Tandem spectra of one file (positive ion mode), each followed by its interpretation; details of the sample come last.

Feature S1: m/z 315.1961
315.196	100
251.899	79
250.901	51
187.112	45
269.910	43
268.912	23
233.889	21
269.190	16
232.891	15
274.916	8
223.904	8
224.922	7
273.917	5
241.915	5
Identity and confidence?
Composition C20H27O3+; not identified further. Much of the strong signal is not assigned to this ion. Energy setting: 20.

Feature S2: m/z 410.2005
164.038	100	C5H10NO3S+
410.199	74	C21H32NO5S+ precursor
130.050	49	C5H8NO3+
247.170	26	C16H23O2+ loss of C5H9NO3S
122.027	17	C3H8NO2S+
229.159	11	C16H21O+ loss of C5H11NO4S
187.148	10	C14H19+
386.802	9
387.184	7
369.138	6
343.763	6
372.387	6
243.106	6	C12H19O3S+ loss of C9H13NO2
54.019	6
What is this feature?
Best ion formula, uncertain: C21H32NO5S+. Likely class: Carboxylic acids and derivatives. Estimated probability 0.73. Energy setting: 10.

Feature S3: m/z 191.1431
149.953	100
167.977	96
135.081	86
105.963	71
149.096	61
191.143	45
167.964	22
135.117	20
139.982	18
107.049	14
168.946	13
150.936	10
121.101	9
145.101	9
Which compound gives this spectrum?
Best ion formula, uncertain: C13H19O+. This spectrum alone may not be enough to confirm it. Much of the strong signal is not assigned to this ion. Energy setting: 15.

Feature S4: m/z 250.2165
250.217	100	C16H28NO+ precursor
208.206	38	C14H26N+ loss of C2H2O
191.180	26	C14H23+ loss of C2H5NO
58.065	24	C3H8N+ loss of C13H20O
81.070	22	C6H9+ loss of C10H19NO
226.923	21
209.010	14
209.992	12
227.021	11
205.016	11
135.117	10	C10H15+ loss of C6H13NO
170.056	7
209.190	7	C14H25O+ loss of C2H3N
227.059	7
Annotation?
Best ion formula, uncertain: C16H28NO+. Estimated probability 0.84. Energy setting: 15.

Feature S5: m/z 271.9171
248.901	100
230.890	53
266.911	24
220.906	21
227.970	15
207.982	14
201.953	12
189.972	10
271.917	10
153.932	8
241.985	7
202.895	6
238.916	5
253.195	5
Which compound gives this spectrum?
Reads as inorganic or metal-containing ion. Estimated probability 0.80. Energy setting: 15.

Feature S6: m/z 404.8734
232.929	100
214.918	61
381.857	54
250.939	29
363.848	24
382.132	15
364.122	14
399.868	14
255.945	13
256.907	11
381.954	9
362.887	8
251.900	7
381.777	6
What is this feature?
Reads as inorganic or metal-containing ion. Estimated probability 0.80. Energy setting: 15.

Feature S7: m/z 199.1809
74.097	100	C4H12N+ loss of C7H11NO
100.076	42	C5H10NO+ loss of C6H13N
116.962	34
134.973	25
199.181	24	C11H23N2O+ precursor
114.972	13
157.989	9
83.086	6	C6H11+ loss of C5H12N2O
72.045	6	C3H6NO+ loss of C8H17N
75.936	4
135.946	4
93.946	4
What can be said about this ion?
Best ion formula, uncertain: C11H23N2O+. Likely class: Organic carbonic acids and derivatives. Estimated probability 0.58. Energy setting: 25.
Structure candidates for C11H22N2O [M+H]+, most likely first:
0.13 3-cyclohexyl-1,1-diethylurea, CCN(CC)C(=O)NC1CCCCC1
0.87 not listed

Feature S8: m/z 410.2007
164.038	100	C5H10NO3S+
410.196	47	C21H32NO5S+ precursor
130.050	44	C5H8NO3+
122.027	33	C3H8NO2S+
247.170	16	C16H23O2+ loss of C5H9NO3S
178.227	15
187.148	12	C14H19+
229.159	11	C16H21O+ loss of C5H11NO4S
146.027	8	C5H8NO2S+
395.186	6
135.117	5	C10H15+
377.317	4
390.078	4
89.973	4
What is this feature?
Best ion formula, uncertain: C21H32NO5S+. Estimated probability 0.73. Energy setting: 15.

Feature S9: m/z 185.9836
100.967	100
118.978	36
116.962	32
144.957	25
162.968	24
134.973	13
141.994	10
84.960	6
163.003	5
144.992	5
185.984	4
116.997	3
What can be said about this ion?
Reads as inorganic or metal-containing ion. Estimated probability 0.80. Energy setting: 20.

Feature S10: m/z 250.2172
250.217	100	C16H28NO+ precursor
208.206	84	C14H26N+ loss of C2H2O
226.923	31
191.180	29	C14H23+ loss of C2H5NO
58.065	29	C3H8N+ loss of C13H20O
209.992	18
135.117	18	C10H15+ loss of C6H13NO
138.092	17	C8H12NO+ loss of C8H16
166.002	16
209.012	14
81.070	14	C6H9+ loss of C10H19NO
227.021	11
80.948	11
209.190	9	C14H25O+ loss of C2H3N
Which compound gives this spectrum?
Best ion formula, uncertain: C16H28NO+. Estimated probability 0.84. Energy setting: 20.

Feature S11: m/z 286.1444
222.128	100	C16H16N+ loss of CH2O2 + H2O
286.144	66	C17H20NO3+ precursor
224.143	62	C16H18N+ loss of CH2O3
222.899	43
240.910	40
226.122	39
268.133	22	C17H18NO2+ loss of H2O
240.138	19	C16H18NO+ loss of CH2O2
204.889	16
258.149	16	C16H20NO2+ loss of CO
262.893	16
89.060	16
280.905	12
268.178	11
What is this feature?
C17H20NO3+; most likely C17H19NO3 as [M+H]+. No structure assigned. Estimated probability 0.83. Energy setting: 20.

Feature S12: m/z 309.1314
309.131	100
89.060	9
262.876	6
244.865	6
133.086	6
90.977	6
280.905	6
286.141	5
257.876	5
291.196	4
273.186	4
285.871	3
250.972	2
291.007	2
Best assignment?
By mass alone: 133.086 C6H13O3+, 89.060 C4H9O2+. Often a marker: 133.086 (polyethylene glycol unit), 89.060 (polyethylene glycol unit); isomers are possible. Energy setting: 20.

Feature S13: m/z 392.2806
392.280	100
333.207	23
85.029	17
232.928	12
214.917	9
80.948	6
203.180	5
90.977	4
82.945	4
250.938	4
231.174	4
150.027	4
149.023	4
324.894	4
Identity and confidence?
Best ion formula, uncertain: C23H38NO4+. A better scan would help confirm this. Energy setting: 20.

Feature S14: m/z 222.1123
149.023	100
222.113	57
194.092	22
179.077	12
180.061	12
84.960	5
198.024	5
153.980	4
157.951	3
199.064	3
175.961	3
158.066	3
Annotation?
By mass alone: 149.023 C8H5O3+. Often a marker: 149.023 (phthalate); isomers are possible. Candidate ion formulas, none certain: C12H16NO3+ (26% of fragment height). Energy setting: 25.

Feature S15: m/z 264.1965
58.065	100	C3H8N+
84.960	20
222.018	10
264.196	8	C16H26NO2+ precursor
218.904	6
204.008	5
94.950	5
192.008	5
114.066	5
155.068	5
228.002	5
248.850	5
120.981	5
192.976	4
What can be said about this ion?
Tentatively Tramadol, COc1cccc(C2(O)CCCCC2CN(C)C)c1 (C16H25NO2, [M+H]+). A better scan would help confirm this. Estimated probability 0.52. Energy setting: 25.
Structure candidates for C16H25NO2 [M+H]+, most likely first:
0.52 Tramadol, COc1cccc(C2(O)CCCCC2CN(C)C)c1
0.11 CC1CCCC(CN(C)C)C1(O)c1cccc(O)c1
0.10 Desvenlafaxine, CN(C)CC(c1ccc(O)cc1)C1(O)CCCCC1
0.03 CC1CCC(CN(C)C)C(O)(c2cccc(O)c2)C1
0.24 not listed

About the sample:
Species named by the depositors: Homo sapiens
Dataset: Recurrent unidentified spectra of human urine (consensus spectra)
